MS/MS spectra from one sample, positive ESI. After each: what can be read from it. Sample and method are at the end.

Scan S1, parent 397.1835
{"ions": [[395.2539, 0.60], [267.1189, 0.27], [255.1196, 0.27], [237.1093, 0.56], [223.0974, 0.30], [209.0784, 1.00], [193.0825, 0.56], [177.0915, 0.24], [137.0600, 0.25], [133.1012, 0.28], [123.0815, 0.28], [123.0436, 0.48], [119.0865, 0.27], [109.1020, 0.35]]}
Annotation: Fragments with one fitting formula: 109.1020 C8H13+. No formula scored well. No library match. It comes off at 7.7 min.

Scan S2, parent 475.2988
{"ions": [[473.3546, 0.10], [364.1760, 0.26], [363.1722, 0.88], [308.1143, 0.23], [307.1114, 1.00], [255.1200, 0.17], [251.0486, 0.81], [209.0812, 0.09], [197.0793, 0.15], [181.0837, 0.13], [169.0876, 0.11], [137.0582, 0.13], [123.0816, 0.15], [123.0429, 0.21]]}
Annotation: C28H44O4P+; most likely C28H43O4P as [M+H]+. No structure assigned. It comes off at 8.5 min.

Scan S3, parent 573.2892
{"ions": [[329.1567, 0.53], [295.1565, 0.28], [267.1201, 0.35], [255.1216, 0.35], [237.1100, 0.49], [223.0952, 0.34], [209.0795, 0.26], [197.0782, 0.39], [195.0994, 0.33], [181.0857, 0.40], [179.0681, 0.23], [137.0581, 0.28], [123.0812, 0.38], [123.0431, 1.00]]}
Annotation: Ranked ion formulas (unconfirmed): C28H45O12+ 0.36. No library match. It comes off at 8.7 min.

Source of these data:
Species: Homo sapiens
Acquired on: maXis
Study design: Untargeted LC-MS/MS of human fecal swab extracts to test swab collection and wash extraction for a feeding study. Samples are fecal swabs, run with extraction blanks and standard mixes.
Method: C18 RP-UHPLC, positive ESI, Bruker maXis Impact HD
Material: feces (swab extract)
Extract: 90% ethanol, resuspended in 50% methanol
Project: feeding study
